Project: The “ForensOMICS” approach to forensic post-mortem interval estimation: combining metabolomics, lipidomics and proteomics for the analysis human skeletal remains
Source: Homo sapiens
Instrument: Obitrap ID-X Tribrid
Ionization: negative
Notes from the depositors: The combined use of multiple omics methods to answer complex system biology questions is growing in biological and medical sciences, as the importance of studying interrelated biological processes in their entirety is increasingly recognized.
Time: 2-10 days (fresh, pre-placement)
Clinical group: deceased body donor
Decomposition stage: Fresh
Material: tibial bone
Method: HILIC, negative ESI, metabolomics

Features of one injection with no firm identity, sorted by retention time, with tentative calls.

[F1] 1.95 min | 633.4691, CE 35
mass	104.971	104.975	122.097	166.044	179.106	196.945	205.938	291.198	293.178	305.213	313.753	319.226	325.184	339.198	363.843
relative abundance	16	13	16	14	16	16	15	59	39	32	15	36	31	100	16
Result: Formula candidates: C34H69N2O4S2- (79% of fragment height). Assuming C34H69N2O4S2-: main product ions: 293.178 C14H29O4S-, 179.106 C11H15O2-, 122.097 C8H12N-.

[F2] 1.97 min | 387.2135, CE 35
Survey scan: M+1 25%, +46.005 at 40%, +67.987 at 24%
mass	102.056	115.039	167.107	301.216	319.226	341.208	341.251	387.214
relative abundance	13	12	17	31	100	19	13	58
ann	-	C5H7O3-	C10H15O2-	C20H29O2- (loss of C3H2O3)	-	C22H29O3- (loss of CH2O2)	-	C23H31O5- precursor
Result: Ion formula probably C23H31O5-. This scan alone may not settle the call. Confidence 0.74.

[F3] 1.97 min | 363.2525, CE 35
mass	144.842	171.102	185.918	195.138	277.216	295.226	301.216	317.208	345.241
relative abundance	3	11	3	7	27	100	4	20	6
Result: Formula candidates: C22H35O4- (86% of fragment height). If right, neutral C22H36O4, [M-H]-. Assuming C22H35O4-: main product ions: 345.241 C22H33O3-, 317.208 C20H29O3-, 295.226 C18H31O3-, 277.216 C18H29O2-, 195.138 C12H19O2-, 171.102 C9H15O3-. The spectrum may be mixed.

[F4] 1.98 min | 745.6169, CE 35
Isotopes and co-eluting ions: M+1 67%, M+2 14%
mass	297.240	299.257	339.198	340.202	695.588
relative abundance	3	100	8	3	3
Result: Formula candidates: C42H86N2O6P- (84% of fragment height).

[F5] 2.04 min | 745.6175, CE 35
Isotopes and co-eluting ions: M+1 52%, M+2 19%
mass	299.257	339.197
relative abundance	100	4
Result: Formula candidates: C43H85O9- (100% of fragment height); C50H81O4- (100% of fragment height); C42H86N2O6P- (100% of fragment height).

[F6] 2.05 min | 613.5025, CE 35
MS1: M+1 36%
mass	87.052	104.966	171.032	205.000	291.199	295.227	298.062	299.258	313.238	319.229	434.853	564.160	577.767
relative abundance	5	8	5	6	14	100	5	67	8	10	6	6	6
ann	-	-	-	-	-	C18H31O3-	-	C18H35O3-	C18H33O4-	C20H31O3-	-	-	-
Result: Ion formula probably C36H69O7-. This ion alone may not settle the call. Confidence 0.73.

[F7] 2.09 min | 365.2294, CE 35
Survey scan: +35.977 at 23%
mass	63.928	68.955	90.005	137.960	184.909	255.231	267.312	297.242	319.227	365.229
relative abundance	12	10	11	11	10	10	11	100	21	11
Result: Formula candidates: C21H33O5- (47% of fragment height).

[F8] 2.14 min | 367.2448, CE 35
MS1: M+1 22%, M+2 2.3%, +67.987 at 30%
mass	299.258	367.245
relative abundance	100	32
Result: Formula candidates: C21H35O5- (100% of fragment height). If right, neutral C21H36O5, [M-H]-.

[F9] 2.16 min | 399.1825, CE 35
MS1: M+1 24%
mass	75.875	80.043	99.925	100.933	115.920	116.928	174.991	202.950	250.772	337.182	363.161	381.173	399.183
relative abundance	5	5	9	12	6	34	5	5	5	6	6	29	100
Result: Neutral losses: H2O to 381.173, 2 H2O to 363.161.

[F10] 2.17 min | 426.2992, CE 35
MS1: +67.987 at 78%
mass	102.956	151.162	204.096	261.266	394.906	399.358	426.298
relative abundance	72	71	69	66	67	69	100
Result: Composition C27H40NO3-; not identified further. This scan alone may not settle the call. Some main peaks are unassigned, so the spectrum may be mixed.

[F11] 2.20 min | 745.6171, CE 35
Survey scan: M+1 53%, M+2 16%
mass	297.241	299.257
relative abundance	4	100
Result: Formula candidates: C42H86N2O6P- (67% of fragment height).

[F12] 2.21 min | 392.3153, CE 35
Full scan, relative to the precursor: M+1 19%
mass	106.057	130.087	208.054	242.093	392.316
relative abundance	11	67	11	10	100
ann	-	C6H12NO2-	-	-	C24H42NO3- precursor
Result: Probably FA 18:2 amide of leucine, C24H43NO3, as [M-H]-. This scan alone may not settle the call. Confidence 0.73.

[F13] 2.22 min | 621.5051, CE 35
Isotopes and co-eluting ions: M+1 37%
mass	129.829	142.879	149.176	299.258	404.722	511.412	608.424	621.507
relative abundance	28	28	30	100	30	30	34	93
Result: Composition C36H70NaO6-; not identified further. This ion alone may not settle the call.

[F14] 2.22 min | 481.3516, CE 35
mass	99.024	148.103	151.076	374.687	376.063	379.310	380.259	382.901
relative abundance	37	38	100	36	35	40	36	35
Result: Composition C28H49O6-; not identified further. This scan alone may not settle the call. The spectrum may be mixed.

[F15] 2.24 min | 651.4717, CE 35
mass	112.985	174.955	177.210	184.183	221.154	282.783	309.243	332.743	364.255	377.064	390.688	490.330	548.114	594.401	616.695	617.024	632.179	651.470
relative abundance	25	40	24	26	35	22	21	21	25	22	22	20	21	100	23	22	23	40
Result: Ion formula probably C33H68N2O8P-. This scan alone may not settle the call. The spectrum may be mixed.

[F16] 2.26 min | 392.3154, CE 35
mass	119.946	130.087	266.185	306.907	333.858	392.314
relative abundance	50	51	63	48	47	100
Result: Composition C24H42NO3-; not identified further. This scan alone may not settle the call. Some main peaks are unassigned, so the spectrum may be mixed.
